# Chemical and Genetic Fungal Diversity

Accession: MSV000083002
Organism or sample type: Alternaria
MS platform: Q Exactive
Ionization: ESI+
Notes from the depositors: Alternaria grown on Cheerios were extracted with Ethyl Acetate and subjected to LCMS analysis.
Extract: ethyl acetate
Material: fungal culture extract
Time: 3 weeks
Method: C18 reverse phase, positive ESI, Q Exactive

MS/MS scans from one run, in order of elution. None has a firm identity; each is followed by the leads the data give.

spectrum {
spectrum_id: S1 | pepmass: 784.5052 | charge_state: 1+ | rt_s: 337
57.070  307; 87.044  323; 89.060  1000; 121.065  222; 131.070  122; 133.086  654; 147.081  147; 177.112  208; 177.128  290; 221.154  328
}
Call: Fragments with one fitting formula: 133.086 C6H13O3+, 121.065 C8H9O+, 89.060 C4H9O2+, 87.044 C4H7O2+, 57.070 C4H9+. Formula: undetermined. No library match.

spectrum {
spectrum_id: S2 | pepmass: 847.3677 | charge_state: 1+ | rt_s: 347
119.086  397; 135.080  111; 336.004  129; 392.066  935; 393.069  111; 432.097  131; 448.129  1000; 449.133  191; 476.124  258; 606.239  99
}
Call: Fragments with one fitting formula: 135.080 C9H11O+, 119.086 C9H11+. Formula: undetermined. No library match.

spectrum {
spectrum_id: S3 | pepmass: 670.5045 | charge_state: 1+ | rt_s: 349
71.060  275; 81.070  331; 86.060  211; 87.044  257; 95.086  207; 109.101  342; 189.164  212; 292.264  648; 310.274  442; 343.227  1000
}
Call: Tentative formulas, best first: C41H68NO6+ (87% of fragment height). Assuming C41H68NO6+: peaks explained: 343.227 C22H31O3+, 310.274 C19H36NO2+, 292.264 C19H34NO+. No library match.

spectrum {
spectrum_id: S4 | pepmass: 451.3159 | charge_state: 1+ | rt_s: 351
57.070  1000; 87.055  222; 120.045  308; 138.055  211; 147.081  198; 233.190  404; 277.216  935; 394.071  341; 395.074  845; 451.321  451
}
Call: Fragments with one fitting formula: 138.055 C7H8NO2+, 87.055 C3H7N2O+, 57.070 C4H9+. Formula: undetermined. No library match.

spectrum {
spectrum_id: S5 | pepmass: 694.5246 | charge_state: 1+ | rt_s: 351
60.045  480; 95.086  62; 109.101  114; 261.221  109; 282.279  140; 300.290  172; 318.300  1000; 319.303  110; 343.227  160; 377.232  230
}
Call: Fragments with one fitting formula: 109.101 C8H13+, 95.086 C7H11+, 60.045 C2H6NO+. Tentative formulas, best first: C40H72NO8+ (95% of fragment height). Top candidate: [M+H]+ of C40H71NO8. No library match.

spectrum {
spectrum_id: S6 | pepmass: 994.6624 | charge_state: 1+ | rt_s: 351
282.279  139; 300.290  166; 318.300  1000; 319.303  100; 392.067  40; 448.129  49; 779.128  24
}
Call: Likely formula C29H44O6 ([2M+NH4]+, ion C58H92NO12+). This ion alone may not settle the call.

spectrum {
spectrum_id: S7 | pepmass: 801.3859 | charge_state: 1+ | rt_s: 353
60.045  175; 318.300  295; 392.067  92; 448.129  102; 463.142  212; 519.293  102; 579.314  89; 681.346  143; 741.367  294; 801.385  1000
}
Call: Fragments with one fitting formula: 60.045 C2H6NO+. Formula: undetermined. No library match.

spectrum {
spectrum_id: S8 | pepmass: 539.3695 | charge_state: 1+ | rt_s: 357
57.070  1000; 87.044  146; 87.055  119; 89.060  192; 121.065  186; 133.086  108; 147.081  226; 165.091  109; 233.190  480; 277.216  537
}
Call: Fragments with one fitting formula: 121.065 C8H9O+, 89.060 C4H9O2+, 87.055 C3H7N2O+, 87.044 C4H7O2+, 57.070 C4H9+. Tentative formulas, best first: C29H51N2O7+ (94% of fragment height). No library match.

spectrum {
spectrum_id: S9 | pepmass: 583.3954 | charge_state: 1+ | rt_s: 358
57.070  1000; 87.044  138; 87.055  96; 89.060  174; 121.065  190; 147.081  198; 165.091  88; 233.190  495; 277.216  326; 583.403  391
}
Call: Fragments with one fitting formula: 121.065 C8H9O+, 89.060 C4H9O2+, 87.055 C3H7N2O+, 87.044 C4H7O2+, 57.070 C4H9+. Tentative formulas, best first: C31H55N2O8+ (100% of fragment height). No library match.

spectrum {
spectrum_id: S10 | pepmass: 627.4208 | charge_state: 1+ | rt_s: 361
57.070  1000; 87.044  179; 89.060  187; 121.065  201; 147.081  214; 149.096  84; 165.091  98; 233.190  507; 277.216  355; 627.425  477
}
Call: Fragments with one fitting formula: 149.096 C10H13O+, 121.065 C8H9O+, 89.060 C4H9O2+, 87.044 C4H7O2+, 57.070 C4H9+. Tentative formulas, best first: C33H59N2O9+ (100% of fragment height). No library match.

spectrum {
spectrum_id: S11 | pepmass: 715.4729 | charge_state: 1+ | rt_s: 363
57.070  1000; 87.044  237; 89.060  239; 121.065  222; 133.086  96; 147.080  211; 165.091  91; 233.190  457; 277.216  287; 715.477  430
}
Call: Fragments with one fitting formula: 133.086 C6H13O3+, 121.065 C8H9O+, 89.060 C4H9O2+, 87.044 C4H7O2+, 57.070 C4H9+. Tentative formulas, best first: C37H67N2O11+ (100% of fragment height). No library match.

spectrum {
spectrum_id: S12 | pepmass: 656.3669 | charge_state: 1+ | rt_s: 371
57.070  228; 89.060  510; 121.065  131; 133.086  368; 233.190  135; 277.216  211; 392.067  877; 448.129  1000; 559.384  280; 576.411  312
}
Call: Mass differences fit SO3 to 576.411. Fragments with one fitting formula: 133.086 C6H13O3+, 121.065 C8H9O+, 89.060 C4H9O2+, 57.070 C4H9+. Formula: undetermined. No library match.

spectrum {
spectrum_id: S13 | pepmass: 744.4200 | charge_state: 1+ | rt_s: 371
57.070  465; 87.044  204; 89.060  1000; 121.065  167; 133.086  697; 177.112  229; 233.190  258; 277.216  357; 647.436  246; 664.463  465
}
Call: Mass differences fit SO3 to 664.463. Peaks explained: 664.463 C34H66NO11+, 133.086 C6H13O3+, 89.060 C4H9O2+. Tentative composition C34H66NO14S+.

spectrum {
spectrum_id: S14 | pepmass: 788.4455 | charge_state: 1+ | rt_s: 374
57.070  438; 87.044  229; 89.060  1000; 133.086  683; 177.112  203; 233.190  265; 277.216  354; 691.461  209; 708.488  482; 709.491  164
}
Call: Mass differences fit SO3 to 708.488. Fragments with one fitting formula: 133.086 C6H13O3+, 89.060 C4H9O2+, 87.044 C4H7O2+, 57.070 C4H9+. Formula: undetermined. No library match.

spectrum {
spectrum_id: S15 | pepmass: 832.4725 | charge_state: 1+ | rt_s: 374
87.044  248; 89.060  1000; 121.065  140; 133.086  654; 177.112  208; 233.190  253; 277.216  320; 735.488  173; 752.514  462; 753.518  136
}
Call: Mass differences fit SO3 to 752.514. Fragments with one fitting formula: 133.086 C6H13O3+, 121.065 C8H9O+, 89.060 C4H9O2+, 87.044 C4H7O2+. Formula: undetermined. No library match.

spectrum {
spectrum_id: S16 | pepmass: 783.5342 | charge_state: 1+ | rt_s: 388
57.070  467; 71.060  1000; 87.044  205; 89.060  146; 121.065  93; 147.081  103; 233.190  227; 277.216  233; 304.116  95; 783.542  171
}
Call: Fragments with one fitting formula: 121.065 C8H9O+, 89.060 C4H9O2+, 87.044 C4H7O2+, 71.060 C3H7N2+, 57.070 C4H9+. Formula: undetermined. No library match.

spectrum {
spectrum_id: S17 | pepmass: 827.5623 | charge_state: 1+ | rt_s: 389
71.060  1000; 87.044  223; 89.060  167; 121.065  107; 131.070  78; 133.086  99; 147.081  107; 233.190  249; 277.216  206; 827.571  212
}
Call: Fragments with one fitting formula: 133.086 C6H13O3+, 121.065 C8H9O+, 89.060 C4H9O2+, 87.044 C4H7O2+, 71.060 C3H7N2+. Formula: undetermined. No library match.

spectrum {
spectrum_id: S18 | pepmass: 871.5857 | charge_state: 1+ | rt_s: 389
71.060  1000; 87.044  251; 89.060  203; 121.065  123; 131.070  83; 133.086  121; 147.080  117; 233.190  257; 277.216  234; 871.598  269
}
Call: Fragments with one fitting formula: 133.086 C6H13O3+, 121.065 C8H9O+, 89.060 C4H9O2+, 87.044 C4H7O2+, 71.060 C3H7N2+. Formula: undetermined. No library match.

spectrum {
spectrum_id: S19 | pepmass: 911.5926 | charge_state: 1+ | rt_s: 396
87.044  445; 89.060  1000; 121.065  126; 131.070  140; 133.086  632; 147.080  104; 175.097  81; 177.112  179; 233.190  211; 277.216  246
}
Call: Tentatively CC(C)(C)CC(C)(C)c1ccc(OCCOCCOCCOCCOCCOCCOCCOCCOCCOCCOCCOCCOCCOCCOCCOCCO)cc1 or a related isomer (C46H86O17, [M+H]+).
Ranked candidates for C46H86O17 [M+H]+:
0.13 CCCCCCCCc1ccc(OCCOCCOCCOCCOCCOCCOCCOCCOCCOCCOCCOCCOCCOCCOCCOCCO)cc1
0.13 CC(C)(C)CC(C)(C)c1ccc(OCCOCCOCCOCCOCCOCCOCCOCCOCCOCCOCCOCCOCCOCCOCCOCCO)cc1
0.74 none of these

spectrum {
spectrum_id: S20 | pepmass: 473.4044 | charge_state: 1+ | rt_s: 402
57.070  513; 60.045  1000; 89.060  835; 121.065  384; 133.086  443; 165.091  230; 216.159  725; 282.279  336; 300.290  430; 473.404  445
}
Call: Fragments with one fitting formula: 133.086 C6H13O3+, 121.065 C8H9O+, 89.060 C4H9O2+, 60.045 C2H6NO+, 57.070 C4H9+. Formula: undetermined. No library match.

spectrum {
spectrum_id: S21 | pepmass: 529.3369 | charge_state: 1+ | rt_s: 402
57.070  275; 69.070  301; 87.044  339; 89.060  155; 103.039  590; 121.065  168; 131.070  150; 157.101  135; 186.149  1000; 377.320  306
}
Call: Fragments with one fitting formula: 121.065 C8H9O+, 103.039 C4H7O3+, 87.044 C4H7O2+, 69.070 C5H9+, 57.070 C4H9+. Formula: undetermined. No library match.

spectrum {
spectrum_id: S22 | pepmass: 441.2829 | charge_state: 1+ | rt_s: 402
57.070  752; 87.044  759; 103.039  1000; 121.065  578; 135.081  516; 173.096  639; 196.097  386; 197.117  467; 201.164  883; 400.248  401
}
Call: Fragments with one fitting formula: 135.081 C9H11O+, 121.065 C8H9O+, 103.039 C4H7O3+, 87.044 C4H7O2+, 57.070 C4H9+. Formula: undetermined. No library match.

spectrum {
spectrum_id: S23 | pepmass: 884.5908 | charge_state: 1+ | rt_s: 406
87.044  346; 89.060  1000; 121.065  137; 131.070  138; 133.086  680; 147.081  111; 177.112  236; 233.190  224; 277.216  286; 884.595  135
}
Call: [M+NH4]+ of C44H82O16; best candidate, uncertain: CC(C)(C)CC(C)(C)c1ccc(OCCOCCOCCOCCOCCOCCOCCOCCOCCOCCOCCOCCOCCOCCOCCO)cc1.
Ranked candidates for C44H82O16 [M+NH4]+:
0.56 CC(C)(C)CC(C)(C)c1ccc(OCCOCCOCCOCCOCCOCCOCCOCCOCCOCCOCCOCCOCCOCCOCCO)cc1
0.44 none of these

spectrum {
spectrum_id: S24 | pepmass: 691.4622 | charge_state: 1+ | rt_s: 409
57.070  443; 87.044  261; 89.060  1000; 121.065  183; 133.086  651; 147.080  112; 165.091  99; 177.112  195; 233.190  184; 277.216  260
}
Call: [M+H]+ of C36H66O12; best candidate, uncertain: Octoxynol-11, CC(C)(C)CC(C)(C)c1ccc(OCCOCCOCCOCCOCCOCCOCCOCCOCCOCCOCCO)cc1. Likely class: Benzene and substituted derivatives.
Ranked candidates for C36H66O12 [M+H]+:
0.52 Octoxynol-11, CC(C)(C)CC(C)(C)c1ccc(OCCOCCOCCOCCOCCOCCOCCOCCOCCOCCOCCO)cc1
0.05 CCCCCCCCc1ccc(OCCOCCOCCOCCOCCOCCOCCOCCOCCOCCOCCO)cc1
0.43 none of these

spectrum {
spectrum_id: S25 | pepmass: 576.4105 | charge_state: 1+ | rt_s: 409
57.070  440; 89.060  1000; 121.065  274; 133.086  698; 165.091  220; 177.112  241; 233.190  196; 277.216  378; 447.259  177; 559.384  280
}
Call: Mass differences fit NH3 to 559.384. [M+NH4]+ of C30H54O9; best candidate, uncertain: Anapoe-X-114, CC(C)(C)CC(C)(C)c1ccc(OCCOCCOCCOCCOCCOCCOCCOCCO)cc1.
Ranked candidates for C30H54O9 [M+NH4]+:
0.54 Anapoe-X-114, CC(C)(C)CC(C)(C)c1ccc(OCCOCCOCCOCCOCCOCCOCCOCCO)cc1
0.11 CCCCCCCCc1ccc(OCCOCCOCCOCCOCCOCCOCCOCCO)cc1
0.35 none of these

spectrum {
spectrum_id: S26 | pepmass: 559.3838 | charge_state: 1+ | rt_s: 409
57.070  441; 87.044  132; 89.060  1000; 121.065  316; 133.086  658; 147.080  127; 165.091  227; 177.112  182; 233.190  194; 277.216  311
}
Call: [M+H]+ of C30H54O9; best candidate, uncertain: Anapoe-X-114, CC(C)(C)CC(C)(C)c1ccc(OCCOCCOCCOCCOCCOCCOCCOCCO)cc1. Likely class: Benzene and substituted derivatives.
Ranked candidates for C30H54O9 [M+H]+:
0.70 Anapoe-X-114, CC(C)(C)CC(C)(C)c1ccc(OCCOCCOCCOCCOCCOCCOCCOCCO)cc1
0.30 none of these

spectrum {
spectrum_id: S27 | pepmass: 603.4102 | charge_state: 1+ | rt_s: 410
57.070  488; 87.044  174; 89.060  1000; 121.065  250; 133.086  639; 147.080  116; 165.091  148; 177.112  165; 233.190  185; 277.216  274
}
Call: [M+H]+ of C32H58O10; best candidate, uncertain: Igepal CA, CC(C)(C)CC(C)(C)c1ccc(OCCOCCOCCOCCOCCOCCOCCOCCOCCO)cc1. Likely class: Benzene and substituted derivatives.
Ranked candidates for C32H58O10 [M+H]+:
0.58 Igepal CA, CC(C)(C)CC(C)(C)c1ccc(OCCOCCOCCOCCOCCOCCOCCOCCOCCO)cc1
0.42 none of these

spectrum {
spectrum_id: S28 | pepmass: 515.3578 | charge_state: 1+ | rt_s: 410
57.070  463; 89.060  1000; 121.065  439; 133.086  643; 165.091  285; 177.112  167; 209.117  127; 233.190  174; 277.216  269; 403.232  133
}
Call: [M+H]+ of C28H50O8, probably CC(C)(C)CC(C)(C)c1ccc(OCCOCCOCCOCCOCCOCCOCCO)cc1. Likely class: Benzene and substituted derivatives.
Ranked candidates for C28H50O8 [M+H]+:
0.72 CC(C)(C)CC(C)(C)c1ccc(OCCOCCOCCOCCOCCOCCOCCO)cc1
0.28 none of these

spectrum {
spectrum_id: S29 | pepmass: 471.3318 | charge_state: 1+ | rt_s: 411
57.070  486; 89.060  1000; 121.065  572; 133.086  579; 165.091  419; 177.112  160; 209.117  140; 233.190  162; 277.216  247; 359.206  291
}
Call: [M+H]+ of C26H46O7, probably CC(C)(C)CC(C)(C)c1ccc(OCCOCCOCCOCCOCCOCCO)cc1. Likely class: Benzene and substituted derivatives.
Ranked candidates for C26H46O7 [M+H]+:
0.76 CC(C)(C)CC(C)(C)c1ccc(OCCOCCOCCOCCOCCOCCO)cc1
0.24 none of these

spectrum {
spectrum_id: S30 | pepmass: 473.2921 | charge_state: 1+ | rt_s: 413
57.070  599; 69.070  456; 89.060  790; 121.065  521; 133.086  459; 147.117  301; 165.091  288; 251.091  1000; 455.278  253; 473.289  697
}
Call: Fragments with one fitting formula: 133.086 C6H13O3+, 121.065 C8H9O+, 89.060 C4H9O2+, 69.070 C5H9+, 57.070 C4H9+. Formula: undetermined. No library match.

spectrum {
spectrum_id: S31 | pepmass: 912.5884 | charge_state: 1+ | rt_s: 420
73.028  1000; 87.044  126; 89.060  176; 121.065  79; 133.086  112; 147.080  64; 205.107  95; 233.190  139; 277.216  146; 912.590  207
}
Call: Fragments with one fitting formula: 133.086 C6H13O3+, 121.065 C8H9O+, 89.060 C4H9O2+, 87.044 C4H7O2+, 73.028 C3H5O2+. Formula: undetermined. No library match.

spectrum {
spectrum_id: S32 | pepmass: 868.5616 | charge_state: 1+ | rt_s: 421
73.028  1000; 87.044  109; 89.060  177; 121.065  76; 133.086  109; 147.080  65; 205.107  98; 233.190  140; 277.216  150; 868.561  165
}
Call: Fragments with one fitting formula: 133.086 C6H13O3+, 121.065 C8H9O+, 89.060 C4H9O2+, 87.044 C4H7O2+, 73.028 C3H5O2+. Formula: undetermined. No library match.

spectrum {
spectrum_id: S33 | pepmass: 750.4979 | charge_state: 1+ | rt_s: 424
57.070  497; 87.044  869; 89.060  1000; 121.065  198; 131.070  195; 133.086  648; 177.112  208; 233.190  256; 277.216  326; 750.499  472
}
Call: Fragments with one fitting formula: 133.086 C6H13O3+, 121.065 C8H9O+, 89.060 C4H9O2+, 87.044 C4H7O2+, 57.070 C4H9+. Formula: undetermined. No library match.

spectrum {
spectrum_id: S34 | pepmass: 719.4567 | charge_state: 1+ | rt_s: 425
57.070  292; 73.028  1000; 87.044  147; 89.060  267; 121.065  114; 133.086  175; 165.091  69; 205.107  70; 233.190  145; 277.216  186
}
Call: Tentative composition C37H67O13+. This ion alone may not settle the call.
